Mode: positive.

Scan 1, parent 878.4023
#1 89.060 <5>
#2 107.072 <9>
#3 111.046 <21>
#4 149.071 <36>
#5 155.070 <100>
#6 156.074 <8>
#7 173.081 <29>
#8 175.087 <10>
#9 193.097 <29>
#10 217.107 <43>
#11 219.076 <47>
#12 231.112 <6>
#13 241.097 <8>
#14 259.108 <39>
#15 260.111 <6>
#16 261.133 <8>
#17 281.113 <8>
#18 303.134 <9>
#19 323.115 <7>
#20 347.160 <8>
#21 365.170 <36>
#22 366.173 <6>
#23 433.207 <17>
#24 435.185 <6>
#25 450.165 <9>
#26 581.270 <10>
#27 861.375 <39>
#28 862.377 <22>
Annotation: Best ion formula, uncertain: C41H60N5O16+. RT 309 s.
Peak assignments: 89.060 = C4H9O2+; 149.071 = C8H9N2O+; 173.081 = C8H13O4+; 175.087 = C10H11N2O+; 219.076 = C9H9N5O2+•; 450.165 = C19H24N5O8+; 862.377 = C40H56N5O16+ (CH4 lost)

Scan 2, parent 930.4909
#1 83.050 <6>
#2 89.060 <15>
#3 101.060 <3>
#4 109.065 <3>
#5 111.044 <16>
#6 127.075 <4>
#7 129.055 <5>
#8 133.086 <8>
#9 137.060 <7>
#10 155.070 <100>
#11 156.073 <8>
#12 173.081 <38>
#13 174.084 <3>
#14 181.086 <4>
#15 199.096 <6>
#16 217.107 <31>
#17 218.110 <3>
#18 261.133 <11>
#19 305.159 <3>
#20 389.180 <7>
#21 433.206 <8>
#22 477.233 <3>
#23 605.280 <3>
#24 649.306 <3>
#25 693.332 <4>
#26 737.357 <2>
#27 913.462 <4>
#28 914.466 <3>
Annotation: Fragments with one fitting formula: 89.060 C4H9O2+, 83.050 C5H7O+. No formula scored well. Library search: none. RT 299 s.

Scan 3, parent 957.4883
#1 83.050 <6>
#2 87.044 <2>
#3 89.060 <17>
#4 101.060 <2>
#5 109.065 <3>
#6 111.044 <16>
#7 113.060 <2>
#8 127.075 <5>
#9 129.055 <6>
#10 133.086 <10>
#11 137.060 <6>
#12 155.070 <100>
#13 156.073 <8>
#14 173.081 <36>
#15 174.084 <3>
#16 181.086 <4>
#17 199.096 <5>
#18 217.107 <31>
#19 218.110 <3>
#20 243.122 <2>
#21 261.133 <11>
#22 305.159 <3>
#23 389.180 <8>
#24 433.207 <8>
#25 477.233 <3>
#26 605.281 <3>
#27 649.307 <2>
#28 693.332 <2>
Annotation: Best ion formula, uncertain: C44H77O22+. Another ion of the same compound would help confirm this. RT 301 s.
Peak assignments: 83.050 = C5H7O+; 89.060 = C4H9O2+; 111.044 = C6H7O2+; 127.075 = C7H11O2+; 129.055 = C6H9O3+; 137.060 = C8H9O2+; 173.081 = C8H13O4+; 433.207 = C20H33O10+

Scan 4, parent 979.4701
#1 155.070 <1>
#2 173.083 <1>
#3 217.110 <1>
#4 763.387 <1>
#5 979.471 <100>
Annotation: Best ion formula, uncertain: C44H76NaO22+. Another ion of the same compound would help confirm this. RT 301 s.
Peak assignments: 173.083 = C8H13O4+; 979.471 = C44H76NaO22+ (precursor)

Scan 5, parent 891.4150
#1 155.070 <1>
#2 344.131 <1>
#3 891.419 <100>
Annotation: Best ion formula, uncertain: C40H68NaO20+. Another ion of the same compound would help confirm this. RT 298 s.

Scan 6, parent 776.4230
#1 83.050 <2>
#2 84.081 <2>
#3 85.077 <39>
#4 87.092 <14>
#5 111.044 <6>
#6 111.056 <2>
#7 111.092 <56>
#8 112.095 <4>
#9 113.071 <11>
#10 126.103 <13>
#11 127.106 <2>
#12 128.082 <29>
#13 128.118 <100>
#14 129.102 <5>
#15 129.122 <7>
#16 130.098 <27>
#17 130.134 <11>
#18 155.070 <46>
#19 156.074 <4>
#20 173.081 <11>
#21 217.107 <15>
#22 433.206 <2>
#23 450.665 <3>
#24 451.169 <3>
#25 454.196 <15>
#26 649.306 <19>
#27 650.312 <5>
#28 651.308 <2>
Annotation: Fragments with one fitting formula: 130.134 C6H16N3+, 130.098 C5H12N3O+, 128.118 C6H14N3+, 128.082 C5H10N3O+, 126.103 C6H12N3+, 113.071 C5H9N2O+, 111.092 C6H11N2+, 87.092 C4H11N2+, 85.077 C4H9N2+. No formula scored well. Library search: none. RT 297 s.

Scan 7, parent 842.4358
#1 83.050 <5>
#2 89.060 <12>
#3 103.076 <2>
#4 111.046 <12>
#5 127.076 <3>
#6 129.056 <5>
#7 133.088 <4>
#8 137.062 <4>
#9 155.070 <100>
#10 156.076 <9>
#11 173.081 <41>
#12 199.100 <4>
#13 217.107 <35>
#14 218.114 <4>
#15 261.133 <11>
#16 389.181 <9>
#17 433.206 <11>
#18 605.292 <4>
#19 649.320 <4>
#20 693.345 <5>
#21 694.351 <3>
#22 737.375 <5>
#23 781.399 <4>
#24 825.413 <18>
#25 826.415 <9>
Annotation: Precursor loses NH3 to 825.413. Fragments with one fitting formula: 89.060 C4H9O2+. No formula scored well. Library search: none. RT 303 s.

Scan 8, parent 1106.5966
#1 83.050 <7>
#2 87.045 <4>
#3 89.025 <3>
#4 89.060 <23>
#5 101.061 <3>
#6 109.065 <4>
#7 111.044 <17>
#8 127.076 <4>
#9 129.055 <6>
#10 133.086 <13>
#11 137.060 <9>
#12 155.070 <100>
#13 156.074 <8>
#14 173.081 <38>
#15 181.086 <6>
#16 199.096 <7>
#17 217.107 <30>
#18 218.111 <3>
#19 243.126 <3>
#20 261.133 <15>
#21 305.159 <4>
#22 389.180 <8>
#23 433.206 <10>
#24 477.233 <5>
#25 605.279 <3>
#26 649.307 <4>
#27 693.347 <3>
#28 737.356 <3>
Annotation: Likely formula C50H88O25 ([M+NH4]+, ion C50H92NO25+). RT 303 s.
Peak assignments: 83.050 = C5H7O+; 89.060 = C4H9O2+; 109.065 = C7H9O+; 111.044 = C6H7O2+; 127.076 = C7H11O2+; 129.055 = C6H9O3+; 137.060 = C8H9O2+; 173.081 = C8H13O4+; 181.086 = C10H13O3+; 477.233 = C22H37O11+

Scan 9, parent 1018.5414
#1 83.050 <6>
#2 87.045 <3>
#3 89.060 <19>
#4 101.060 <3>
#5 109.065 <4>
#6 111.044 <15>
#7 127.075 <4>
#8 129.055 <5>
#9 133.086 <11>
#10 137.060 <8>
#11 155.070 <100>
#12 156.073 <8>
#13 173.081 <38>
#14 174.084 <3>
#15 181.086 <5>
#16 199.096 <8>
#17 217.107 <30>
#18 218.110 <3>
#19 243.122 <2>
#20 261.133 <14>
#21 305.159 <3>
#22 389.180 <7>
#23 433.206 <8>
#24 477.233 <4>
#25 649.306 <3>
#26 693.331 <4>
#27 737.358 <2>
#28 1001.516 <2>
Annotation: Fragments with one fitting formula: 89.060 C4H9O2+, 83.050 C5H7O+. No formula scored well. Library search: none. RT 301 s.

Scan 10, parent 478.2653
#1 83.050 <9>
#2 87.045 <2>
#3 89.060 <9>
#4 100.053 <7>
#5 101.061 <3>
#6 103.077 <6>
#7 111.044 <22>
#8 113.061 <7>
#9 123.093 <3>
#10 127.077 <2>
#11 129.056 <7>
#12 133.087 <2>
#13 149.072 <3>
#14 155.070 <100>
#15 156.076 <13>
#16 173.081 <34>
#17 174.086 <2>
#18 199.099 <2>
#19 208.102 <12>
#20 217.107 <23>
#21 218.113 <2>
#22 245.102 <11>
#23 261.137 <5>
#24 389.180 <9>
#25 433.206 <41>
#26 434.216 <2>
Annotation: Fragments with one fitting formula: 89.060 C4H9O2+, 83.050 C5H7O+. No formula scored well. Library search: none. RT 309 s.

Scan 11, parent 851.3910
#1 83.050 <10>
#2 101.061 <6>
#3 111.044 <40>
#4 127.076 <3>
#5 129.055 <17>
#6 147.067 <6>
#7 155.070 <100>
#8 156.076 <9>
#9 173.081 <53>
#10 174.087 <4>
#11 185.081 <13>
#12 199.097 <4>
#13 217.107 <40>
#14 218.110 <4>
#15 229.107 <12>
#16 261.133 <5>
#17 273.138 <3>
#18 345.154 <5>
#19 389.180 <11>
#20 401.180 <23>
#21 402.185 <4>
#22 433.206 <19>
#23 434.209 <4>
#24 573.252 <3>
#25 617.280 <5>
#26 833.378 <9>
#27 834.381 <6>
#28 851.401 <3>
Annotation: Best ion formula, uncertain: C39H63O20+. Another ion of the same compound would help confirm this. RT 304 s.
Peak assignments: 83.050 = C5H7O+; 111.044 = C6H7O2+; 129.055 = C6H9O3+; 173.081 = C8H13O4+; 345.154 = C16H25O8+; 851.401 = C39H63O20+ (precursor)

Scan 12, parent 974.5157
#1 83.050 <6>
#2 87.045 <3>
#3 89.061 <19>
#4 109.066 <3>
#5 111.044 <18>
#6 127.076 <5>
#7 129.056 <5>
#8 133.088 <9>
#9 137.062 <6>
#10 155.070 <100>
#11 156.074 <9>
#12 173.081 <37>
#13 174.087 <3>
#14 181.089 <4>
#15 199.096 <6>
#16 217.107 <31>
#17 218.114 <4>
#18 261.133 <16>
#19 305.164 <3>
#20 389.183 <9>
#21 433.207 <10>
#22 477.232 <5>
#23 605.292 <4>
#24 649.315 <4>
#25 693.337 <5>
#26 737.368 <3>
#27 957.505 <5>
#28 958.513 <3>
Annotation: Best ion formula, uncertain: C44H80NO22+. RT 305 s.
Peak assignments: 83.050 = C5H7O+; 111.044 = C6H7O2+; 127.076 = C7H11O2+; 129.056 = C6H9O3+; 173.081 = C8H13O4+; 199.096 = C10H15O4+; 389.183 = C18H29O9+; 433.207 = C20H33O10+; 693.337 = C32H53O16+

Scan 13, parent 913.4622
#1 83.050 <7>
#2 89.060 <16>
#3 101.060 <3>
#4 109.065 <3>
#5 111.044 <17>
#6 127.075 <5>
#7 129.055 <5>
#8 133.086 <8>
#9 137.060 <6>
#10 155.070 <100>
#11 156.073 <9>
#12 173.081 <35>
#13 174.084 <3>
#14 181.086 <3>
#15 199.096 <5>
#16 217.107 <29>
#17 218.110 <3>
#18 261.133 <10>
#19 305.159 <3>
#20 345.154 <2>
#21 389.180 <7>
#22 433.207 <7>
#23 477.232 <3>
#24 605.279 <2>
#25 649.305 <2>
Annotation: Fragments with one fitting formula: 89.060 C4H9O2+, 83.050 C5H7O+. No formula scored well. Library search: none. RT 299 s.

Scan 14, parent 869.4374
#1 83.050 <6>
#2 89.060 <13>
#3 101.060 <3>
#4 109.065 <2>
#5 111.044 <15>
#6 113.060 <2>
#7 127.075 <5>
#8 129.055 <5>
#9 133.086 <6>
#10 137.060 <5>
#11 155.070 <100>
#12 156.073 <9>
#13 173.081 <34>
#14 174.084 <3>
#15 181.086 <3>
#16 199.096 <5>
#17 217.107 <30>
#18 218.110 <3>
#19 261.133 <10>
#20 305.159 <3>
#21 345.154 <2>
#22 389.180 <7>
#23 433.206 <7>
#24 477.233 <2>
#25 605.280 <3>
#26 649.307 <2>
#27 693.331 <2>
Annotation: Best ion formula, uncertain: C40H69O20+. Another ion of the same compound would help confirm this. RT 298 s.
Peak assignments: 83.050 = C5H7O+; 89.060 = C4H9O2+; 111.044 = C6H7O2+; 127.075 = C7H11O2+; 129.055 = C6H9O3+; 137.060 = C8H9O2+; 173.081 = C8H13O4+

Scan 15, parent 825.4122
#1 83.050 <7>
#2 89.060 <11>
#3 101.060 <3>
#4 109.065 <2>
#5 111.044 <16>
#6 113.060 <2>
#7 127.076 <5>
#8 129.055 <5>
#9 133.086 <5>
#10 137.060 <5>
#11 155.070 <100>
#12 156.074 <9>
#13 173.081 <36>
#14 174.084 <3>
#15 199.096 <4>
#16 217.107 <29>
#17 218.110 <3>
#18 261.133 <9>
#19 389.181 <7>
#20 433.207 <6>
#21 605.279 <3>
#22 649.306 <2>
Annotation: Fragments with one fitting formula: 89.060 C4H9O2+, 83.050 C5H7O+. No formula scored well. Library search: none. RT 298 s.

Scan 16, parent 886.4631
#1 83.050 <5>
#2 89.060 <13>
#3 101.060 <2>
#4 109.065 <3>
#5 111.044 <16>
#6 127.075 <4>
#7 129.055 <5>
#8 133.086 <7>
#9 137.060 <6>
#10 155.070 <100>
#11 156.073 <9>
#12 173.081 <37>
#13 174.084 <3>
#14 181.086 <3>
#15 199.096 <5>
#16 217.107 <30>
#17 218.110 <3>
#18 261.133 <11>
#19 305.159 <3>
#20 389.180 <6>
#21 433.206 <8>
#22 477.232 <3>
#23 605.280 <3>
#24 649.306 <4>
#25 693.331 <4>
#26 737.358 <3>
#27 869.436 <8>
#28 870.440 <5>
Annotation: Fragments with one fitting formula: 89.060 C4H9O2+, 83.050 C5H7O+. No formula scored well. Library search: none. RT 298 s.

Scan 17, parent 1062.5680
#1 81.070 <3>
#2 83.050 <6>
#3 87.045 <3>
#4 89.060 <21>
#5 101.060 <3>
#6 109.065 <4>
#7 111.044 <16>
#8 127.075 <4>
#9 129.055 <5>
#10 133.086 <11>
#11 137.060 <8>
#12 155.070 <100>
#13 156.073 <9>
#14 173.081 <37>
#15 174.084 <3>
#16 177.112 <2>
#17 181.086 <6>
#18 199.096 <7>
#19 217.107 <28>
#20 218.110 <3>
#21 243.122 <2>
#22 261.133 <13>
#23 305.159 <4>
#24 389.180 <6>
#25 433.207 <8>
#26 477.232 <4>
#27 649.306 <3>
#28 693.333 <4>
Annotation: Fragments with one fitting formula: 89.060 C4H9O2+, 83.050 C5H7O+. No formula scored well. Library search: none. RT 302 s.

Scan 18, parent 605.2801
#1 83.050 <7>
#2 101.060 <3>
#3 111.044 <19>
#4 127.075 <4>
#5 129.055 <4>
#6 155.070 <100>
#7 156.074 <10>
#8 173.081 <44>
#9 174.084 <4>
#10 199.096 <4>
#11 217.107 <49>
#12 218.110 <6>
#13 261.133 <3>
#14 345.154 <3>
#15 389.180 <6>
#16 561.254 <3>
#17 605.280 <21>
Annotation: Likely formula C28H44O14 ([M+H]+, ion C28H45O14+). RT 299 s.
Peak assignments: 83.050 = C5H7O+; 111.044 = C6H7O2+; 173.081 = C8H13O4+; 605.280 = C28H45O14+ (precursor)

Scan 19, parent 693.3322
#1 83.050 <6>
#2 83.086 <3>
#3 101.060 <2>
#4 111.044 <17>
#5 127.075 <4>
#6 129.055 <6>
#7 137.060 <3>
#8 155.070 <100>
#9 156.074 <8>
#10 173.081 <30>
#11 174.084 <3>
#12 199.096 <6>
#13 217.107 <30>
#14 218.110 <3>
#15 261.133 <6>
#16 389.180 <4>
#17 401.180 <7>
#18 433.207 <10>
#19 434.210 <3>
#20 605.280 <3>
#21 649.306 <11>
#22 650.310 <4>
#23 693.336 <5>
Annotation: Likely formula C32H52O16 ([M+H]+, ion C32H53O16+). RT 308 s.
Peak assignments: 83.050 = C5H7O+; 111.044 = C6H7O2+; 127.075 = C7H11O2+; 129.055 = C6H9O3+; 173.081 = C8H13O4+; 693.336 = C32H53O16+ (precursor)

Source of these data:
Sample origin: Homo sapiens
Mass spectrometer: Q Exactive
Study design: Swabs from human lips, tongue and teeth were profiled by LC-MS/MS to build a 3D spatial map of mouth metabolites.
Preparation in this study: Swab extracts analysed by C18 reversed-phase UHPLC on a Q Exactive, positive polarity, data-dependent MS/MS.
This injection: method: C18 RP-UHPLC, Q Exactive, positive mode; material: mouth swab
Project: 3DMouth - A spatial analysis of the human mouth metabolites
